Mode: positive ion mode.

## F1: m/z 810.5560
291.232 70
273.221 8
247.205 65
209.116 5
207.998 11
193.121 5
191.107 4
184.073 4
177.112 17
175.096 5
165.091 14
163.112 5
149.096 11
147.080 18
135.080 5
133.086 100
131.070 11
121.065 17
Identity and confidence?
Tentatively CCCCCCCCCc1ccc(OCCOCCOCCOCCOCCOCCOCCOCCOCCOCCOCCOCCOCCO)cc1 or a related isomer (C41H76O14, [M+NH4]+). Likely class: Phenol ethers. Retention time: 848 s.
Ranked candidates for C41H76O14 [M+NH4]+: 0.33 CCCCCCCCCc1ccc(OCCOCCOCCOCCOCCOCCOCCOCCOCCOCCOCCOCCOCCO)cc1; 0.06 CCC(C)CCC(CC)c1ccc(OCCOCCOCCOCCOCCOCCOCCOCCOCCOCCOCCOCCOCCO)cc1; 0.05 CCCCCCC(C)(C)c1ccc(OCCOCCOCCOCCOCCOCCOCCOCCOCCOCCOCCOCCOCCO)cc1; 0.04 CCCCCC(C)(CC)c1ccc(OCCOCCOCCOCCOCCOCCOCCOCCOCCOCCOCCOCCOCCO)cc1; 0.52 something else
Fragment ions: 291.232 = C19H31O2+; 273.221 = C19H29O+; 247.205 = C17H27O+; 209.116 = C12H17O3+; 193.121 = C12H17O2+; 177.112 = C8H17O4+; 175.096 = C8H15O4+; 165.091 = C10H13O2+; 163.112 = C11H15O+; 149.096 = C10H13O+; 147.080 = C10H11O+; 135.080 = C9H11O+; 133.086 = C6H13O3+; 131.070 = C6H11O3+; 121.065 = C8H9O+

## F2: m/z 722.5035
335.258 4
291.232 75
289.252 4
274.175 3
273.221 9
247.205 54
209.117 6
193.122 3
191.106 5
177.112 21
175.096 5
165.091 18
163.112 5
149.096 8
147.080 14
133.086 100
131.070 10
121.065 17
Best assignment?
Tentatively CCCCCCCCCc1ccc(OCCOCCOCCOCCOCCOCCOCCOCCOCCOCCOCCO)cc1 or a related isomer (C37H68O12, [M+NH4]+). Likely class: Phenol ethers. Retention time: 850 s.
Ranked candidates for C37H68O12 [M+NH4]+: 0.22 CCCCCCCCCc1ccc(OCCOCCOCCOCCOCCOCCOCCOCCOCCOCCOCCO)cc1; 0.05 CCCCCCC(C)(C)c1ccc(OCCOCCOCCOCCOCCOCCOCCOCCOCCOCCOCCO)cc1; 0.05 CCC(C)CCC(CC)c1ccc(OCCOCCOCCOCCOCCOCCOCCOCCOCCOCCOCCO)cc1; 0.04 CCCCCC(C)(CC)c1ccc(OCCOCCOCCOCCOCCOCCOCCOCCOCCOCCOCCO)cc1; 0.64 something else
Fragment ions: 291.232 = C19H31O2+; 289.252 = C20H33O+; 273.221 = C19H29O+; 247.205 = C17H27O+; 209.117 = C12H17O3+; 191.106 = C12H15O2+; 177.112 = C8H17O4+; 175.096 = C8H15O4+; 165.091 = C10H13O2+; 163.112 = C11H15O+; 149.096 = C10H13O+; 147.080 = C10H11O+; 133.086 = C6H13O3+; 131.070 = C6H11O3+; 121.065 = C8H9O+

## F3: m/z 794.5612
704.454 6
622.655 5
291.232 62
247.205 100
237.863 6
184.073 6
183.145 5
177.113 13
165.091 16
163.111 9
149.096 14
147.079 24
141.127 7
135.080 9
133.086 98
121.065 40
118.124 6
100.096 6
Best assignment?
Fragments with one fitting formula: 141.127 C9H17O+, 121.065 C8H9O+. No formula scored well. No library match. Retention time: 855 s.

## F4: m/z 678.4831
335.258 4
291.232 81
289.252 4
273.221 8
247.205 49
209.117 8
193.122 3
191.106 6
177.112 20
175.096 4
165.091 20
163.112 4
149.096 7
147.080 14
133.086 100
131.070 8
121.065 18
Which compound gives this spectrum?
Ranked ion formulas (unconfirmed): C39H69NO6P+, score 0.63. Assuming C39H69NO6P+: fragment formulas: 335.258 C21H35O3+, 291.232 C19H31O2+, 273.221 C19H29O+, 247.205 C17H27O+, 209.117 C12H17O3+, 191.106 C12H15O2+, 165.091 C10H13O2+, 163.112 C11H15O+, 149.096 C10H13O+, 147.080 C10H11O+, 131.070 C6H11O3+, 121.065 C8H9O+. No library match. Retention time: 860 s.

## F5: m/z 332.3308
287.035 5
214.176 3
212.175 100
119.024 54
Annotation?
Composition C23H42N+; not identified further. This scan alone may not settle the call. Much of the strong signal is not assigned to this ion. Retention time: 869 s.

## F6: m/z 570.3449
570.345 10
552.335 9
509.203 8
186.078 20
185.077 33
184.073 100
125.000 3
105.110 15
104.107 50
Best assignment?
Probably LPC 22:6, C30H50NO7P, as [M+H]+. What was isolated is the M+2 isotope of that ion. Retention time: 872 s.

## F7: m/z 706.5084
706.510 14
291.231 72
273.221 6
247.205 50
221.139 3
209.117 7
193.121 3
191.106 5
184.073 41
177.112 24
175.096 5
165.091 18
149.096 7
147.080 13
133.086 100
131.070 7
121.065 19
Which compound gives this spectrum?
Ranked ion formulas (unconfirmed): C37H72NO11+, score 0.73. If right, neutral C37H68O11, [M+NH4]+. Assuming C37H72NO11+: assigned ions: 291.231 C19H31O2+, 273.221 C19H29O+, 247.205 C17H27O+, 209.117 C12H17O3+, 191.106 C12H15O2+, 175.096 C8H15O4+, 165.091 C10H13O2+, 149.096 C10H13O+, 147.080 C10H11O+, 131.070 C6H11O3+, 121.065 C8H9O+. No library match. Retention time: 877 s.

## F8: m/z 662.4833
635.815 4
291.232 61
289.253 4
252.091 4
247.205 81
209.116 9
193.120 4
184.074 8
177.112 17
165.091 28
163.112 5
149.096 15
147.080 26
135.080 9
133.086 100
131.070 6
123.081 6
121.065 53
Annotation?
C35H68NO10+; most likely C35H64O10 as [M+NH4]+. No structure assigned. Retention time: 878 s.
Ranked candidates for C35H64O10 [M+NH4]+: 0.18 CCCCCCCCCc1ccc(OCCOCCOCCOCCOCCOCCOCCOCCOCCOCC)cc1; 0.04 CCCCCCCCCCCc1ccc(OCCOCCOCCOCCOCCOCCOCCOCCOCCO)cc1 (in silico); 0.78 something else
Fragment ions: 291.232 = C19H31O2+; 247.205 = C17H27O+; 209.116 = C12H17O3+; 165.091 = C10H13O2+; 163.112 = C11H15O+; 149.096 = C10H13O+; 147.080 = C10H11O+; 135.080 = C9H11O+; 131.070 = C6H11O3+; 123.081 = C8H11O+; 121.065 = C8H9O+

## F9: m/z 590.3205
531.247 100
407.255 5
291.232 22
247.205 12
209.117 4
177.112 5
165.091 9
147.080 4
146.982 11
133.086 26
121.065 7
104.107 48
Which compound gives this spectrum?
Probably LPC 22:6, C30H50NO7P, as [M+Na]+. Retention time: 879 s.
Fragment ions: 531.247 = C27H41NaO7P+ loss of C3H9N; 291.232 = C19H31O2+; 247.205 = C17H27O+; 165.091 = C10H13O2+; 146.982 = C2H5NaO4P+; 121.065 = C8H9O+; 104.107 = C5H14NO+

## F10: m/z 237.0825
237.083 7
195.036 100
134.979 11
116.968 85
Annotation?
Likely calcium adduct ion: CaC8H21O3S+. Retention time: 884 s.

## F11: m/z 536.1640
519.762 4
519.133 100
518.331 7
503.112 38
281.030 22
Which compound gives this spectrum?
Likely siloxane background ion. This scan alone may not settle the call. Retention time: 886 s.

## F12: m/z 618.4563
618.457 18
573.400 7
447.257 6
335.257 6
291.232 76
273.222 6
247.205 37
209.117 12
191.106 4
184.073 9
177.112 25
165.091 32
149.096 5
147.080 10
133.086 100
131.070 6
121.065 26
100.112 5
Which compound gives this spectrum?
Ranked ion formulas (unconfirmed): C33H64NO9+, score 0.67. If right, neutral C33H60O9, [M+NH4]+. Assuming C33H64NO9+: fragment formulas: 573.400 C31H57O9+, 447.257 C22H39O9+, 335.257 C21H35O3+, 291.232 C19H31O2+, 273.222 C19H29O+, 247.205 C17H27O+, 209.117 C12H17O3+, 191.106 C12H15O2+, 165.091 C10H13O2+, 149.096 C10H13O+, 147.080 C10H11O+, 131.070 C6H11O3+, 121.065 C8H9O+. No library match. Retention time: 891 s.

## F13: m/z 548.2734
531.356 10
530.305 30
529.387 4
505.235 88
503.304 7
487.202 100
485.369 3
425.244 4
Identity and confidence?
Composition C27H44NNaO7P+; not identified further. This scan alone may not settle the call. Much of the strong signal is not assigned to this ion. Retention time: 895 s.

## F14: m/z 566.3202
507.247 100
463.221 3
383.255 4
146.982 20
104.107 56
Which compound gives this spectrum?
Probably LPC 20:4, C28H50NO7P, as [M+Na]+. Retention time: 895 s.
Fragment ions: 507.247 = C25H41NaO7P+ loss of C3H9N; 146.982 = C2H5NaO4P+; 104.107 = C5H14NO+

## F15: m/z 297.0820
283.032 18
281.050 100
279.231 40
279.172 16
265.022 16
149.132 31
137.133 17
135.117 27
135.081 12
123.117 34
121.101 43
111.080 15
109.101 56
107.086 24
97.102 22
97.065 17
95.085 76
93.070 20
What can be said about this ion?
Likely siloxane background ion. Retention time: 904 s.

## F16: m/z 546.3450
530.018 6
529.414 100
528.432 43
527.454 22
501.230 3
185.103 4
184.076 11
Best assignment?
Composition C28H51NO7P+; not identified further. What was isolated is the M+2 isotope of that ion. Retention time: 909 s.

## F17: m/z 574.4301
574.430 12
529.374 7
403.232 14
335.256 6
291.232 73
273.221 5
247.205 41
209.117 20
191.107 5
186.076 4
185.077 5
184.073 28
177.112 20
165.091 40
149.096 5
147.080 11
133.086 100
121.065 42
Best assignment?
Best ion formula, uncertain: C31H60NO8+. Retention time: 911 s.
Fragment ions: 574.430 = C31H60NO8+ precursor; 529.374 = C29H53O8+ loss of C2H7N; 403.232 = C20H35O8+ loss of C11H25N; 291.232 = C19H31O2+; 273.221 = C19H29O+; 247.205 = C17H27O+; 209.117 = C12H17O3+; 191.107 = C12H15O2+; 184.073 = C9H12O4+•; 165.091 = C10H13O2+; 149.096 = C10H13O+; 147.080 = C10H11O+; 121.065 = C8H9O+

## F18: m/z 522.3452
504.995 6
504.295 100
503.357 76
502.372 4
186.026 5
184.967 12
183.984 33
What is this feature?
Composition C26H51NO7P+; not identified further. What was isolated is the M+2 isotope of that ion. Retention time: 916 s.

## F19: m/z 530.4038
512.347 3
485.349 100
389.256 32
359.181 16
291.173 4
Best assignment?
C29H56NO7+; most likely C29H52O7 as [M+NH4]+. No structure assigned. This scan alone may not settle the call. Retention time: 930 s.
Fragment ions: 485.349 = C27H49O7+ loss of C2H7N

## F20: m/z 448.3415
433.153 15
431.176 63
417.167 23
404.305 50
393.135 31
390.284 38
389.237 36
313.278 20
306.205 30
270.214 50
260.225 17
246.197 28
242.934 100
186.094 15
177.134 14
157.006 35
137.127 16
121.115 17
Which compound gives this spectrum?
Best ion formula, uncertain: C27H46NO4+. Much of the strong signal is not assigned to this ion. Retention time: 932 s.

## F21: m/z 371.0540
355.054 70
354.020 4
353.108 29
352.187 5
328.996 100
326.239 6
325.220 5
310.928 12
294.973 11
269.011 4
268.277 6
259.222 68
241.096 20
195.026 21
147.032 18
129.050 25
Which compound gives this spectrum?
Likely metal adduct ion. This scan alone may not settle the call. Retention time: 936 s.

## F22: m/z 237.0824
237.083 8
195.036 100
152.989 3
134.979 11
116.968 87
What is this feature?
Likely calcium adduct ion: CaC8H21O3S+. Retention time: 947 s.

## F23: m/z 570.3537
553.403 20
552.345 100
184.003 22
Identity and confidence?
A weak lead: LPC 22:5, C30H52NO7P, [M+H]+. Retention time: 949 s.
Fragment ions: 552.345 = C30H51NO6P+ loss of H2O

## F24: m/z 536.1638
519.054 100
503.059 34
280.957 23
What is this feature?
Likely siloxane background ion. This scan alone may not settle the call. Retention time: 957 s.

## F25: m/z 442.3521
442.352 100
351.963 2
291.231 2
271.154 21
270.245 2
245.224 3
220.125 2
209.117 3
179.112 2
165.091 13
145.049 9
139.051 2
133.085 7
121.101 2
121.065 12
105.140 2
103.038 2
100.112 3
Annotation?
C25H48NO5+; most likely C25H44O5 as [M+NH4]+. No structure assigned. Retention time: 957 s.
Fragment ions: 442.352 = C25H48NO5+ precursor; 271.154 = C14H23O5+ loss of C11H25N; 209.117 = C12H17O3+; 165.091 = C10H13O2+; 145.049 = C6H9O4+; 121.101 = C9H13+; 121.065 = C8H9O+

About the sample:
Source: Mus musculus
Instrument: LTQ Orbitrap Velos Pro
Sample: method: lipidomics LC-MS/MS positive mode, LTQ Orbitrap Velos Pro; time: 2 days; material: lung
Data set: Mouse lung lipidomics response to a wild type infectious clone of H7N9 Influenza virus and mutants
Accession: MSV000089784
